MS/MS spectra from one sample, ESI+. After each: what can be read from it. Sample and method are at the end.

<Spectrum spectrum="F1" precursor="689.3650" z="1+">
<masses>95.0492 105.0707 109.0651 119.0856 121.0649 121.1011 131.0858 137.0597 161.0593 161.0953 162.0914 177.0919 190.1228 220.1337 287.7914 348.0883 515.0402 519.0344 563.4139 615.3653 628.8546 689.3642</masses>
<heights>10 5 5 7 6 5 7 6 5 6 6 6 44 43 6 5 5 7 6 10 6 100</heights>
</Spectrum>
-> Mass differences fit C2H2O3 to 615.3653. By mass alone: 131.0858 C10H11+, 121.1011 C9H13+, 121.0649 C8H9O+, 119.0856 C9H11+, 109.0651 C7H9O+, 95.0492 C6H7O+. No confident formula. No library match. tR 6.0 min.

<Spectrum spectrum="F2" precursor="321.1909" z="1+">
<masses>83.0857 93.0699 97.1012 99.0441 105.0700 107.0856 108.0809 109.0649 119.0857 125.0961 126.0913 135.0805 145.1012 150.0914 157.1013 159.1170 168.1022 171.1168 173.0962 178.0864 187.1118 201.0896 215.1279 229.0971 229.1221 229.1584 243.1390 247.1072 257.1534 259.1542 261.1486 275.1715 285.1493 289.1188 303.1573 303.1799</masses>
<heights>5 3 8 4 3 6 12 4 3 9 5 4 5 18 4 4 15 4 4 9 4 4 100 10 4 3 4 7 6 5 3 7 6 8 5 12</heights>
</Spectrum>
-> C15H29O7+; most likely C15H28O7 as [M+H]+. No structure assigned. This scan alone may not settle the call. tR 6.0 min.
Peaks: m/z 303.1799 C15H27O6+ (H2O lost); m/z 259.1542 C13H23O5+ (C2H6O2 lost); m/z 215.1279 C11H19O4+; m/z 173.0962 C12H13O+; m/z 171.1168 C13H15+; m/z 159.1170 C12H15+; m/z 157.1013 C12H13+; m/z 145.1012 C11H13+; m/z 125.0961 C8H13O+; m/z 107.0856 C8H11+; m/z 99.0441 C5H7O2+; m/z 97.1012 C7H13+; m/z 83.0857 C6H11+
Candidates for C15H28O7 [M+H]+, with the chance of each: O=C(O)CCCCCCCC(=O)OCCOCCOCCO (in silico): 11%; O=C(CCCCCCCC(=O)OCCOCCO)OCCO (in silico): 7%; other: 82%

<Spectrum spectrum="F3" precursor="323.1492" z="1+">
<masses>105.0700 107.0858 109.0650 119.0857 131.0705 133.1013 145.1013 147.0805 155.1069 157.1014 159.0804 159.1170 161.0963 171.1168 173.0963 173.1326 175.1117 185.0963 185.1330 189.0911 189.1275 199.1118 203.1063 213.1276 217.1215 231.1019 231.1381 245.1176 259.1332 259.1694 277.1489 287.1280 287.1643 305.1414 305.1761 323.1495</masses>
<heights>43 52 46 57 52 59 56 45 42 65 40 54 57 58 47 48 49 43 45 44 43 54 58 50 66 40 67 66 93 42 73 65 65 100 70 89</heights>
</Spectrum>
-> C17H23O6+; most likely C17H22O6 as [M+H]+. No structure assigned. tR 6.1 min.
Peaks: m/z 323.1495 C17H23O6+ precursor; m/z 287.1280 C17H19O4+ (2 H2O lost); m/z 259.1332 C16H19O3+ (CH2O2 + H2O lost); m/z 245.1176 C15H17O3+ (C2H6O3 lost); m/z 231.1381 C15H19O2+ (C2H4O4 lost); m/z 231.1019 C14H15O3+ (C3H8O3 lost); m/z 213.1276 C15H17O+; m/z 203.1063 C13H15O2+; m/z 199.1118 C14H15O+; m/z 189.1275 C13H17O+; m/z 189.0911 C12H13O2+; m/z 185.1330 C14H17+; m/z 185.0963 C13H13O+; m/z 175.1117 C12H15O+; m/z 173.1326 C13H17+; m/z 173.0963 C12H13O+; m/z 171.1168 C13H15+; m/z 161.0963 C11H13O+; m/z 159.1170 C12H15+; m/z 159.0804 C11H11O+; m/z 157.1014 C12H13+; m/z 155.1069 C9H15O2+; m/z 147.0805 C10H11O+; m/z 145.1013 C11H13+; m/z 133.1013 C10H13+; m/z 131.0705 C6H11O3+; m/z 119.0857 C9H11+; m/z 109.0650 C7H9O+; m/z 107.0858 C8H11+; m/z 105.0700 C8H9+

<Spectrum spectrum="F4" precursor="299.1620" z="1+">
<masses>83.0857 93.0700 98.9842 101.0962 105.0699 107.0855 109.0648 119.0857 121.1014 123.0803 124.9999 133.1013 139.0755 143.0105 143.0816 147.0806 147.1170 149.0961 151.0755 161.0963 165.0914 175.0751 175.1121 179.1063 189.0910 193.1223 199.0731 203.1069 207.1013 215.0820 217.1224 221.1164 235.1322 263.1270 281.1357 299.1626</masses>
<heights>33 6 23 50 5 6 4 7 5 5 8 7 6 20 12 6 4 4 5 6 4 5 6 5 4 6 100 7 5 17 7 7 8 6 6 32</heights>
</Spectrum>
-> Tentatively Bis(2-butoxyethyl) hydrogen phosphate, CCCCOCCOP(=O)(O)OCCOCCCC (C12H27O6P, [M+H]+). tR 6.1 min.
Peaks: m/z 299.1626 C12H28O6P+ precursor; m/z 199.0731 C6H16O5P+; m/z 193.1223 C12H17O2+; m/z 179.1063 C11H15O2+; m/z 165.0914 C10H13O2+; m/z 161.0963 C11H13O+; m/z 151.0755 C9H11O2+; m/z 149.0961 C10H13O+; m/z 147.1170 C11H15+; m/z 147.0806 C10H11O+; m/z 143.0105 C2H8O5P+; m/z 139.0755 C8H11O2+; m/z 133.1013 C10H13+; m/z 124.9999 C2H6O4P+; m/z 123.0803 C8H11O+; m/z 121.1014 C9H13+; m/z 119.0857 C9H11+; m/z 109.0648 C7H9O+; m/z 107.0855 C8H11+; m/z 105.0699 C8H9+; m/z 101.0962 C6H13O+; m/z 98.9842 H4O4P+; m/z 93.0700 C7H9+; m/z 83.0857 C6H11+
Candidates for C12H27O6P [M+H]+, with the chance of each: Bis(2-butoxyethyl) hydrogen phosphate, CCCCOCCOP(=O)(O)OCCOCCCC: 60%; other: 40%

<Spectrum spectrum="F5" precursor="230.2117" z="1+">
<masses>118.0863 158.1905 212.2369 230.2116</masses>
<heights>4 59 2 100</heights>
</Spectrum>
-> C13H28NO2+; most likely C13H27NO2 as [M+H]+. No structure assigned. tR 6.1 min.
Peaks: m/z 230.2116 C13H28NO2+ precursor; m/z 158.1905 C10H24N+ (C3H4O2 lost); m/z 118.0863 C5H12NO2+
Candidates, with the chance of each: 2-hydroxy-N,N-dipentylpropanamide, CCCCCN(CCCCC)C(=O)C(C)O as [M+H]+: 14%; Decyl acrylate, C=CC(=O)OCCCCCCCCCC as [M+NH4]+: 3%; other: 83%

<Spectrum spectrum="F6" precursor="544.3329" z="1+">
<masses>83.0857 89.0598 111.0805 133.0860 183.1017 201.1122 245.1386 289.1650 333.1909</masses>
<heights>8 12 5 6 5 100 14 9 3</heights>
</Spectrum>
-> Tentatively O=C(CCCCCCC(=O)OCCOCCOCCOCCO)OCCOCCOCCOCCO (C24H46O12, [M+NH4]+). tR 6.1 min.
Peaks: m/z 289.1650 C14H25O6+; m/z 245.1386 C12H21O5+; m/z 201.1122 C10H17O4+; m/z 183.1017 C10H15O3+; m/z 133.0860 C6H13O3+; m/z 111.0805 C7H11O+; m/z 89.0598 C4H9O2+; m/z 83.0857 C6H11+
Candidates for C24H46O12 [M+NH4]+, with the chance of each: O=C(CCCCCCC(=O)OCCOCCOCCOCCO)OCCOCCOCCOCCO: 62%; other: 38%

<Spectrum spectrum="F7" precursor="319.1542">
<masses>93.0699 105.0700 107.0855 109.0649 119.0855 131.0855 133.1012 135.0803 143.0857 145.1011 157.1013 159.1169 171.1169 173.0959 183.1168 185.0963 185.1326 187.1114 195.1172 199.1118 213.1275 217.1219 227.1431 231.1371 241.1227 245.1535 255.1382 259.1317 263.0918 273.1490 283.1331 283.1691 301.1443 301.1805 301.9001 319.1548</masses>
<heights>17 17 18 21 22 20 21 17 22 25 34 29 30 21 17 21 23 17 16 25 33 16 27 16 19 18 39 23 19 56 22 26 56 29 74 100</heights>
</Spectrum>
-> Composition C18H23O5+; not identified further. tR 6.1 min.
Peaks: m/z 319.1548 C18H23O5+ precursor; m/z 301.1443 C18H21O4+ (H2O lost); m/z 283.1331 C18H19O3+ (2 H2O lost); m/z 273.1490 C17H21O3+ (CH2O2 lost); m/z 263.0918 C14H15O5+ (C4H8 lost); m/z 255.1382 C17H19O2+ (CH2O2 + H2O lost); m/z 245.1535 C16H21O2+ (C2H2O3 lost); m/z 241.1227 C16H17O2+ (C2H6O3 lost); m/z 227.1431 C16H19O+ (C2H4O4 lost); m/z 217.1219 C14H17O2+; m/z 213.1275 C15H17O+; m/z 199.1118 C14H15O+; m/z 195.1172 C15H15+; m/z 187.1114 C13H15O+; m/z 185.1326 C14H17+; m/z 185.0963 C13H13O+; m/z 183.1168 C14H15+; m/z 173.0959 C12H13O+; m/z 171.1169 C13H15+; m/z 159.1169 C12H15+; m/z 157.1013 C12H13+; m/z 145.1011 C11H13+; m/z 143.0857 C11H11+; m/z 135.0803 C9H11O+; m/z 133.1012 C10H13+; m/z 131.0855 C10H11+; m/z 119.0855 C9H11+; m/z 109.0649 C7H9O+; m/z 107.0855 C8H11+; m/z 105.0700 C8H9+; m/z 93.0699 C7H9+

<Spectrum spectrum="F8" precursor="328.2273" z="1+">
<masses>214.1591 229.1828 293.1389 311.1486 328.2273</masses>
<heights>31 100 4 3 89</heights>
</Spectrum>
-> Best ion formula, uncertain: C21H30NO2+. tR 6.1 min.
Peaks: m/z 328.2273 C21H30NO2+ precursor; m/z 229.1828 C16H23N+•; m/z 214.1591 C15H20N+

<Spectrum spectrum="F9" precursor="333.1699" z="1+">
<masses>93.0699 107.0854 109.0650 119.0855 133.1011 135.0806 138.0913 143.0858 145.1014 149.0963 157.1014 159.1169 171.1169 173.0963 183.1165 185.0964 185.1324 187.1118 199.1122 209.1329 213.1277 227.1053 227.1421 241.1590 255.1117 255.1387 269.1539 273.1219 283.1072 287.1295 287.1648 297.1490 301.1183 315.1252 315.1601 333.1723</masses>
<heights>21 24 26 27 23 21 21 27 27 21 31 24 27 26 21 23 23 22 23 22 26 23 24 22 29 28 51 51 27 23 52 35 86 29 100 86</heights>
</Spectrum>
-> Mass differences fit H2O to 315.1601, 2 H2O to 297.1490, CH2O2 to 287.1648, CH2O2 + H2O to 269.1539. By mass alone: 171.1169 C13H15+, 159.1169 C12H15+, 157.1014 C12H13+, 149.0963 C10H13O+, 145.1014 C11H13+, 143.0858 C11H11+, 138.0913 C8H12NO+, 135.0806 C9H11O+, 133.1011 C10H13+, 119.0855 C9H11+, 109.0650 C7H9O+, 107.0854 C8H11+, 93.0699 C7H9+. No confident formula. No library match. tR 6.1 min.

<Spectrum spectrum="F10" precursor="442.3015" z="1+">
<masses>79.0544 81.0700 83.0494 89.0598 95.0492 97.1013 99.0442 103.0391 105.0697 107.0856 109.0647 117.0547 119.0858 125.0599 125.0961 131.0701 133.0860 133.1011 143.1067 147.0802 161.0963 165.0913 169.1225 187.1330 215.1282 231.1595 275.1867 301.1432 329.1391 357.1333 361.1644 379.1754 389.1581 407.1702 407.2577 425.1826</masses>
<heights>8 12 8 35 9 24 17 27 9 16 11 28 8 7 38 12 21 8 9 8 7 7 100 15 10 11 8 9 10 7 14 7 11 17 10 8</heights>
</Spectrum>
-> C20H44NO9+; most likely C20H40O9 as [M+NH4]+. No structure assigned. This scan alone may not settle the call. tR 6.2 min.
Peaks: m/z 231.1595 C12H23O4+; m/z 215.1282 C11H19O4+; m/z 187.1330 C10H19O3+; m/z 169.1225 C10H17O2+; m/z 165.0913 C10H13O2+; m/z 161.0963 C11H13O+; m/z 147.0802 C10H11O+; m/z 143.1067 C8H15O2+; m/z 133.1011 C10H13+; m/z 133.0860 C6H13O3+; m/z 131.0701 C6H11O3+; m/z 125.0961 C8H13O+; m/z 125.0599 C7H9O2+; m/z 119.0858 C9H11+; m/z 117.0547 C5H9O3+; m/z 109.0647 C7H9O+; m/z 107.0856 C8H11+; m/z 105.0697 C8H9+; m/z 103.0391 C4H7O3+; m/z 99.0442 C5H7O2+; m/z 97.1013 C7H13+; m/z 95.0492 C6H7O+; m/z 89.0598 C4H9O2+; m/z 83.0494 C5H7O+; m/z 81.0700 C6H9+; m/z 79.0544 C6H7+

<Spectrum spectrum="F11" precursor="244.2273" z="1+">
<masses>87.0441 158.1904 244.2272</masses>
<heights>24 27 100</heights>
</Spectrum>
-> [M]+ of C14H30NO2, probably 3-carboxypropyl-dimethyl-octylazanium, CCCCCCCC[N+](C)(C)CCCC(=O)O. tR 6.2 min.
Peaks: m/z 244.2272 C14H30NO2+ precursor; m/z 158.1904 C10H24N+ (C4H6O2 lost); m/z 87.0441 C4H7O2+ (*CCCC(=O)O)
Candidates for C14H30NO2 [M]+, with the chance of each: 3-carboxypropyl-dimethyl-octylazanium, CCCCCCCC[N+](C)(C)CCCC(=O)O: 78%; other: 22%

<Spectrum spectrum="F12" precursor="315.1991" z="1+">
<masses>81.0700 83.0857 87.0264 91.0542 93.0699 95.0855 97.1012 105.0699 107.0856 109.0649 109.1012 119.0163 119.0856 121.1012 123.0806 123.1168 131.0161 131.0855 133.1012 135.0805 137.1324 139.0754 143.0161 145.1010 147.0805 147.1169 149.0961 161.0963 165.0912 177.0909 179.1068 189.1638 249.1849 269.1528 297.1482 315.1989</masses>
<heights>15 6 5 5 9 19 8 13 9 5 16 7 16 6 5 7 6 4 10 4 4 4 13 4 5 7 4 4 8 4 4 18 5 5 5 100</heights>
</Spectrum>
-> By mass alone: 137.1324 C10H17+, 123.1168 C9H15+, 123.0806 C8H11O+, 121.1012 C9H13+, 109.1012 C8H13+, 109.0649 C7H9O+, 107.0856 C8H11+, 105.0699 C8H9+, 97.1012 C7H13+, 95.0855 C7H11+, 93.0699 C7H9+, 91.0542 C7H7+, 83.0857 C6H11+, 81.0700 C6H9+. Often a marker: 91.0542 (benzyl or tropylium); isomers are possible. Ranked ion formulas (unconfirmed): C17H31O3S+ (score 0.43, explains 96%). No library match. tR 6.2 min.

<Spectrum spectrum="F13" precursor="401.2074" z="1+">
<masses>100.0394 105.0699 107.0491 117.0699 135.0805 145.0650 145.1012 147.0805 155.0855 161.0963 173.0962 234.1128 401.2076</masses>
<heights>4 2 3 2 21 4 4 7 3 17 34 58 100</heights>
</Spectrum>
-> C22H29N2O5+; most likely C22H28N2O5 as [M+H]+. No structure assigned. tR 6.3 min.
Peaks: m/z 401.2076 C22H29N2O5+ precursor; m/z 234.1128 C13H16NO3+; m/z 173.0962 C12H13O+; m/z 161.0963 C11H13O+; m/z 155.0855 C12H11+; m/z 147.0805 C10H11O+; m/z 145.1012 C11H13+; m/z 145.0650 C10H9O+; m/z 135.0805 C9H11O+; m/z 107.0491 C7H7O+; m/z 100.0394 C4H6NO2+
Candidates for C22H28N2O5 [M+H]+, with the chance of each: CC(Cc1ccc(OCC2CNC(=O)O2)cc1)NCC(O)COc1ccccc1 (in silico): 20%; other: 80%

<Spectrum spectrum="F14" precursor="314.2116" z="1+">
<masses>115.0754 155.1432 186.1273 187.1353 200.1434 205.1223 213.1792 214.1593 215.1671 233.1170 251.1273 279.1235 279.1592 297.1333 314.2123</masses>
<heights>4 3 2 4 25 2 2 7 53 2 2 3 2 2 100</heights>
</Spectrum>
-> C20H28NO2+; most likely C20H27NO2 as [M+H]+. No structure assigned. tR 6.3 min.
Peaks: m/z 314.2123 C20H28NO2+ precursor; m/z 215.1671 C15H21N+•; m/z 214.1593 C15H20N+; m/z 200.1434 C14H18N+; m/z 155.1432 C10H19O+; m/z 115.0754 C6H11O2+

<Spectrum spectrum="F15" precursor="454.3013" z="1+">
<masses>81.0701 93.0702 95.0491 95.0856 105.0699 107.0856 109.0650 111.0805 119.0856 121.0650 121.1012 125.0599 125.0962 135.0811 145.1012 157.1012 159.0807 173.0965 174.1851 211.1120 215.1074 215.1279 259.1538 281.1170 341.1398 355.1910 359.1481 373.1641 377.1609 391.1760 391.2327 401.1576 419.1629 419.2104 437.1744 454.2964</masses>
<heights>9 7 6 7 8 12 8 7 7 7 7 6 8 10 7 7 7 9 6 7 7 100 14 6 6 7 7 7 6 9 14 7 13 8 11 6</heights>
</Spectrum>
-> C21H44NO9+; most likely C21H40O9 as [M+NH4]+. No structure assigned. This scan alone may not settle the call. tR 6.4 min.
Peaks: m/z 454.2964 C21H44NO9+ precursor; m/z 391.2327 C19H35O8+ (C2H9NO lost); m/z 215.1279 C11H19O4+; m/z 215.1074 C14H15O2+; m/z 211.1120 C15H15O+; m/z 174.1851 C10H24NO+; m/z 173.0965 C12H13O+; m/z 159.0807 C11H11O+; m/z 157.1012 C12H13+; m/z 145.1012 C11H13+; m/z 135.0811 C9H11O+; m/z 125.0962 C8H13O+; m/z 125.0599 C7H9O2+; m/z 121.1012 C9H13+; m/z 121.0650 C8H9O+; m/z 119.0856 C9H11+; m/z 111.0805 C7H11O+; m/z 109.0650 C7H9O+; m/z 107.0856 C8H11+; m/z 105.0699 C8H9+; m/z 95.0856 C7H11+; m/z 95.0491 C6H7O+; m/z 93.0702 C7H9+; m/z 81.0701 C6H9+

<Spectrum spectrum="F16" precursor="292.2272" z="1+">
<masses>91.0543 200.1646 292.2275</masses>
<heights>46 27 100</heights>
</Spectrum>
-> C18H30NO2+; most likely C18H30NO2 as [M]+. No structure assigned. tR 6.4 min.
Peaks: m/z 292.2275 C18H30NO2+ precursor; m/z 200.1646 C11H22NO2+ (C7H8 lost); m/z 91.0543 C7H7+
Candidates for C18H30NO2 [M]+, with the chance of each: C[N+](C)(CCCCCCCCC(=O)O)Cc1ccccc1 (in silico): 13%; other: 87%

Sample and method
Source given for the study: environmental samples
Acquired on: Q Exactive
Preparation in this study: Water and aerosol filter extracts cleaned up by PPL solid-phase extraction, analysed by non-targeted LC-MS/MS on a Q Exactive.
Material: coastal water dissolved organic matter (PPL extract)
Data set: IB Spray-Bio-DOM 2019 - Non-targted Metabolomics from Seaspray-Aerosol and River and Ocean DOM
